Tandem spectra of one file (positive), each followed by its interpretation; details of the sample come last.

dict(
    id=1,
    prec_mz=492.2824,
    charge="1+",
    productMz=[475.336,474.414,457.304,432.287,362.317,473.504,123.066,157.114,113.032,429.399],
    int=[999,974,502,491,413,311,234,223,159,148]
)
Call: Ion formula C23H42NO10+; adduct and structure open. A better scan would help confirm this. Some main peaks are unassigned, so the spectrum may be mixed. tR 2.4 min.

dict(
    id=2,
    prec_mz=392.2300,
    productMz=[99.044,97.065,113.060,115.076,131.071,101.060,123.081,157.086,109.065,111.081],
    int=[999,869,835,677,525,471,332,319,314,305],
    label=["C5H7O2+","C6H9O+","C6H9O2+","C6H11O2+","C6H11O3+","C5H9O2+","C8H11O+","C8H13O3+","C7H9O+","C7H11O+"]
)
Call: Ion formula probably C18H34NO8+. (p = 0.64). tR 2.7 min.

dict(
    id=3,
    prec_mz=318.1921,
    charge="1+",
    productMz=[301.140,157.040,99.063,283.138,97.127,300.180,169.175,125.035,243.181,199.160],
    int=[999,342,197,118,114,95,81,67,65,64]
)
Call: Ion formula C15H28NO6+; adduct and structure open. A better scan would help confirm this. Some main peaks are unassigned, so the spectrum may be mixed. tR 2.8 min.

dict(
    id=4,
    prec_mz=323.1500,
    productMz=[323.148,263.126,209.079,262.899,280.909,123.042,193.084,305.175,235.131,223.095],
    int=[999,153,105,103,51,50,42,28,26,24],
    label=["C15H24NaO6+ (precursor)","C13H20NaO4+ loss of C2H4O2","C9H14NaO4+ loss of C6H10O2","","","C5H8NaO2+","C9H14NaO3+ loss of C6H10O3","","","C10H16NaO4+ loss of C5H8O2"]
)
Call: Ion formula probably C15H24NaO6+. A better scan would help confirm this. (p = 0.63). tR 2.7 min.

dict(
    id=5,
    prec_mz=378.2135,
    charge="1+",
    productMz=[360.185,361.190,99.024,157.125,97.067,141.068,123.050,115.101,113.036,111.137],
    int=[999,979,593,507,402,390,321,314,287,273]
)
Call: Ion formula probably C17H32NO8+. A better scan would help confirm this. Some main peaks are unassigned, so the spectrum may be mixed. tR 2.9 min.

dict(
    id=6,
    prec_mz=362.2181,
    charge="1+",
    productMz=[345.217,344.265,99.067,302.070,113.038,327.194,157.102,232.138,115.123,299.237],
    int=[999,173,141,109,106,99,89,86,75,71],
    label=["","","","","C9H5+","","C12H13+","","",""]
)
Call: Ion formula C17H32NO7+; adduct and structure open. A better scan would help confirm this. (p = 0.95). tR 2.8 min.

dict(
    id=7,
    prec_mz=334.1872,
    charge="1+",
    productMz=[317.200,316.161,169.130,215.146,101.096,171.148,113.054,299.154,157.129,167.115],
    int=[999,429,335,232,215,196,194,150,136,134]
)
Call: Ion formula probably C15H28NO7+. A better scan would help confirm this. Some main peaks are unassigned, so the spectrum may be mixed. tR 2.8 min.

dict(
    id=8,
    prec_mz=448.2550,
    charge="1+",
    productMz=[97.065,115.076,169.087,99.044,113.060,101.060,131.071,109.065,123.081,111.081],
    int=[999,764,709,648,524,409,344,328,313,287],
    label=["C6H9O+","C6H11O2+","C9H13O3+","C5H7O2+","C6H9O2+","C5H9O2+","C6H11O3+","C7H9O+","C8H11O+","C7H11O+"]
)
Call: Ion formula probably C21H38NO9+. (p = 0.59). tR 3.1 min.

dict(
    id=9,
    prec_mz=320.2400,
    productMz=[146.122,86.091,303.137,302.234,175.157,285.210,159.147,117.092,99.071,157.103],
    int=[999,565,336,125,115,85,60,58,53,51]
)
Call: Fragments with one fitting formula: 157.103 C12H13+, 117.092 C6H13O2+. No formula scored well. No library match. tR 2.8 min.

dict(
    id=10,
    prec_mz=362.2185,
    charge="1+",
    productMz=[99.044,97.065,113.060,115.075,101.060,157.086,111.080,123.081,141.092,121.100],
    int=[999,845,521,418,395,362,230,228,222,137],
    label=["C5H7O2+","C6H9O+","C6H9O2+","C6H11O2+","C5H9O2+","C8H13O3+","C7H11O+","C8H11O+","C8H13O2+","C9H13+"]
)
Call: Likely formula C17H28O7 ([M+NH4]+, ion C17H32NO7+). (p = 0.78). tR 2.6 min.

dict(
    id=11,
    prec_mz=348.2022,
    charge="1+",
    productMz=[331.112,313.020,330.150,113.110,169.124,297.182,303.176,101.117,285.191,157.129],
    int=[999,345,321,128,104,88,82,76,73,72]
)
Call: Ion formula probably C16H30NO7+. A better scan would help confirm this. Some main peaks are unassigned, so the spectrum may be mixed. tR 3.3 min.

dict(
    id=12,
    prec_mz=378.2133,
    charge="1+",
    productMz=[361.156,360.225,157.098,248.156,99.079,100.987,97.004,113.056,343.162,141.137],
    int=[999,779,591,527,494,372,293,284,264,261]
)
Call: Ion formula probably C17H32NO8+. A better scan would help confirm this. Some main peaks are unassigned, so the spectrum may be mixed. tR 3.1 min.

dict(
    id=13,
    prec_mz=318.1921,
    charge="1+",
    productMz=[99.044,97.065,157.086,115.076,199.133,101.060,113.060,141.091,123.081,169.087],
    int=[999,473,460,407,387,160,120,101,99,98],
    label=["C5H7O2+","C6H9O+","C8H13O3+ loss of C7H15NO3","C6H11O2+","C11H19O3+ loss of C4H9NO3","C5H9O2+","C6H9O2+","C8H13O2+ loss of C7H15NO4","C8H11O+ loss of C7H17NO5","C9H13O3+ loss of C6H15NO3"]
)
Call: Likely formula C15H24O6 ([M+NH4]+, ion C15H28NO6+). (p = 0.86). tR 2.8 min.
Structure candidates for C15H24O6 [M+NH4]+, most likely first: CC=COC1C(C2COC(C)(C)O2)OC2OC(C)(C)OC21 0.11; something else 0.89

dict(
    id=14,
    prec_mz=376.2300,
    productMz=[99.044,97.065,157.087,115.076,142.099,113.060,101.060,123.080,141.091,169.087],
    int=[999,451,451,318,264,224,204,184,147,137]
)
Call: Candidate ion formulas, none certain: C16H35NNaO7+ (score 0.72, explains 100%). The first would be C16H35NO7 as [M+Na]+. If C16H35NNaO7+: fragment formulas: 169.087 C9H13O3+, 157.087 C8H13O3+, 141.091 C8H13O2+, 123.080 C8H11O+, 115.076 C6H11O2+, 113.060 C6H9O2+, 101.060 C5H9O2+, 99.044 C5H7O2+, 97.065 C6H9O+. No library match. tR 3.0 min.

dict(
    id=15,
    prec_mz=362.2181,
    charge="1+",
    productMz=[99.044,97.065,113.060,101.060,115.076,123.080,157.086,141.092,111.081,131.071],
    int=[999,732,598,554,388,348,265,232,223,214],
    label=["C5H7O2+","C6H9O+","C6H9O2+","C5H9O2+","C6H11O2+","C8H11O+","C8H13O3+","C8H13O2+","C7H11O+","C6H11O3+"]
)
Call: Likely formula C17H28O7 ([M+NH4]+, ion C17H32NO7+). (p = 0.77). tR 2.8 min.

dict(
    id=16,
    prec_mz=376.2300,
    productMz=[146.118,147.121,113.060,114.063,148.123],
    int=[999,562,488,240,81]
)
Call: Candidate ion formulas, none certain: C22H34NO2S+ (score 0.11, explains 77%). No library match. tR 3.2 min.

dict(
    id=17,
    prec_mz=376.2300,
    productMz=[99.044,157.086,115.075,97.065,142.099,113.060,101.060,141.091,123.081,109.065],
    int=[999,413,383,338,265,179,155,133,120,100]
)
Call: Candidate ion formulas, none certain: C16H35NNaO7+ (score 0.73, explains 100%). The first would be C16H35NO7 as [M+Na]+. If C16H35NNaO7+: main product ions: 157.086 C8H13O3+, 141.091 C8H13O2+, 123.081 C8H11O+, 115.075 C6H11O2+, 113.060 C6H9O2+, 109.065 C7H9O+, 101.060 C5H9O2+, 99.044 C5H7O2+, 97.065 C6H9O+. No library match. tR 2.6 min.

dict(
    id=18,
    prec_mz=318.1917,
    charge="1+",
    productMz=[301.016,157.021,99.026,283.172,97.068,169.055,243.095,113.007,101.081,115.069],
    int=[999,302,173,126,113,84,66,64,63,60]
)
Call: Ion formula C15H28NO6+; adduct and structure open. A better scan would help confirm this. Some main peaks are unassigned, so the spectrum may be mixed. tR 2.6 min.

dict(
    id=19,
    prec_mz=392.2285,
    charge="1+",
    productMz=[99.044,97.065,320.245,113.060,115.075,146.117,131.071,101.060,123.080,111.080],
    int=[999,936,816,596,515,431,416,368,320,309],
    label=["C5H7O2+","C6H9O+","C16H34NO5+ loss of C2O3","C6H9O2+","C6H11O2+","","C6H11O3+","C5H9O2+","C8H11O+","C7H11O+"]
)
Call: Ion formula probably C18H34NO8+. (p = 0.64). tR 2.5 min.

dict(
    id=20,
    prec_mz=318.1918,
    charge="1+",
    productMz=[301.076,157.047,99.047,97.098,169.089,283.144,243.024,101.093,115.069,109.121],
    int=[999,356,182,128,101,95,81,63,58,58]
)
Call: Ion formula C15H28NO6+; adduct and structure open. A better scan would help confirm this. Some main peaks are unassigned, so the spectrum may be mixed. tR 2.5 min.

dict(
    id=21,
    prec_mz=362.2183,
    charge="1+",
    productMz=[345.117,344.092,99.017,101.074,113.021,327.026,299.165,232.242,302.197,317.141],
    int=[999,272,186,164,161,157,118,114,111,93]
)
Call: Ion formula C17H32NO7+; adduct and structure open. A better scan would help confirm this. Some main peaks are unassigned, so the spectrum may be mixed. tR 3.2 min.

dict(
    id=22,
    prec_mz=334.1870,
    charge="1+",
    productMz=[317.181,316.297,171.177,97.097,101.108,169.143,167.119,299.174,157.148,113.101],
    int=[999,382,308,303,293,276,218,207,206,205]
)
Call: Ion formula C15H28NO7+; adduct and structure open. A better scan would help confirm this. Some main peaks are unassigned, so the spectrum may be mixed. tR 3.2 min.

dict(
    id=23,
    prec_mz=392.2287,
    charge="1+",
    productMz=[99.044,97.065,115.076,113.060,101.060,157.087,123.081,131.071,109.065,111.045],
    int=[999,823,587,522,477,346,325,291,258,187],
    label=["C5H7O2+","C6H9O+","C6H11O2+","C6H9O2+","C5H9O2+","C8H13O3+","C8H11O+","C6H11O3+","C7H9O+","C6H7O2+"]
)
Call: Ion formula probably C18H34NO8+. (p = 0.64). tR 3.2 min.

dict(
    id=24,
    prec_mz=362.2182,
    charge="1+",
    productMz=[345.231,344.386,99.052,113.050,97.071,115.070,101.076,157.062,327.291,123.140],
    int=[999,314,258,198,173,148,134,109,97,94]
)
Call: Ion formula C17H32NO7+; adduct and structure open. A better scan would help confirm this. Some main peaks are unassigned, so the spectrum may be mixed. tR 2.5 min.

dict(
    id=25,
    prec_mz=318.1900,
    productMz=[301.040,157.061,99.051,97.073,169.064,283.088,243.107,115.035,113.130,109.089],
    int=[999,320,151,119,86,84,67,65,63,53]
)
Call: Ion formula C15H28NO6+; adduct and structure open. A better scan would help confirm this. Some main peaks are unassigned, so the spectrum may be mixed. tR 3.0 min.

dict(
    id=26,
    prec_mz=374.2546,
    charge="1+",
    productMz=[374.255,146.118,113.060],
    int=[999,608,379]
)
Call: Candidate ion formulas, none certain: C19H36NO6+ (score 0.83, explains 100%). If C19H36NO6+: fragments: 146.118 C7H16NO2+, 113.060 C6H9O2+. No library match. tR 3.3 min.

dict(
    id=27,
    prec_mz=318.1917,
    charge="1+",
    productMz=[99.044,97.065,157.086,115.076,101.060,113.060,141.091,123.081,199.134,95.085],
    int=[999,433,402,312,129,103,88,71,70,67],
    label=["C5H7O2+","C6H9O+","C8H13O3+ loss of C7H15NO3","C6H11O2+","C5H9O2+","C6H9O2+","C8H13O2+ loss of C7H15NO4","C8H11O+ loss of C7H17NO5","C11H19O3+ loss of C4H9NO3","C7H11+"]
)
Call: Likely formula C15H24O6 ([M+NH4]+, ion C15H28NO6+). (p = 0.87). tR 2.6 min.
Structure candidates for C15H24O6 [M+NH4]+, most likely first: CC=COC1C(C2COC(C)(C)O2)OC2OC(C)(C)OC21 0.11; something else 0.89

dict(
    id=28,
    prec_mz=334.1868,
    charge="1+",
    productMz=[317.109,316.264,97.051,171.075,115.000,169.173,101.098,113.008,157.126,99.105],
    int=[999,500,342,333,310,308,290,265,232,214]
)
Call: Ion formula probably C15H28NO7+. A better scan would help confirm this. Some main peaks are unassigned, so the spectrum may be mixed. tR 2.4 min.

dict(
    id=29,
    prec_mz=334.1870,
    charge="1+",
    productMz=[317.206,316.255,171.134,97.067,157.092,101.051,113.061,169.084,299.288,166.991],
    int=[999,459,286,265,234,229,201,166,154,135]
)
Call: Ion formula C15H28NO7+; adduct and structure open. A better scan would help confirm this. Some main peaks are unassigned, so the spectrum may be mixed. tR 2.9 min.

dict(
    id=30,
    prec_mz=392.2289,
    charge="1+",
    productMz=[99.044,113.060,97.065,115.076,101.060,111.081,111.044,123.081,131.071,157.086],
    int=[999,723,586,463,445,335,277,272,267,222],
    label=["C5H7O2+","C6H9O2+","C6H9O+","C6H11O2+","C5H9O2+","C7H11O+","C6H7O2+","C8H11O+","C6H11O3+","C8H13O3+"]
)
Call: Ion formula probably C18H34NO8+. (p = 0.64). tR 3.0 min.

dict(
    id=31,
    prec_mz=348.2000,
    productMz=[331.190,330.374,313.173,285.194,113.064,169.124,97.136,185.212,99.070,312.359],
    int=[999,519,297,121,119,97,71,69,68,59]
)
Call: Ion formula probably C16H30NO7+. A better scan would help confirm this. Some main peaks are unassigned, so the spectrum may be mixed. tR 2.4 min.

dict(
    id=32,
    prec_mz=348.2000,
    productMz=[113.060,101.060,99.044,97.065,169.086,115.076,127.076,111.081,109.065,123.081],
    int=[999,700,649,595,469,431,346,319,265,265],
    label=["C6H9O2+","C5H9O2+","C5H7O2+","C6H9O+","C9H13O3+ loss of C7H17NO4","C6H11O2+","C7H11O2+","C7H11O+","C7H9O+","C8H11O+"]
)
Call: Likely formula C16H26O7 ([M+NH4]+, ion C16H30NO7+). (p = 0.78). tR 3.1 min.

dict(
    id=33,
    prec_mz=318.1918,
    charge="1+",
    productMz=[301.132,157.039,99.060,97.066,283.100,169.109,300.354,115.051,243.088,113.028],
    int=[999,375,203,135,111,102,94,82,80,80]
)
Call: Ion formula C15H28NO6+; adduct and structure open. A better scan would help confirm this. Some main peaks are unassigned, so the spectrum may be mixed. tR 3.2 min.

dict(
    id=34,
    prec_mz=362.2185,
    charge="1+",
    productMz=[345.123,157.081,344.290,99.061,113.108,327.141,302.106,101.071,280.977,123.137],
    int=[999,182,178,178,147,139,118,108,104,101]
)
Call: Ion formula C17H32NO7+; adduct and structure open. A better scan would help confirm this. Some main peaks are unassigned, so the spectrum may be mixed. tR 2.6 min.

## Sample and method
MS platform: LTQ Velos ETD
Sample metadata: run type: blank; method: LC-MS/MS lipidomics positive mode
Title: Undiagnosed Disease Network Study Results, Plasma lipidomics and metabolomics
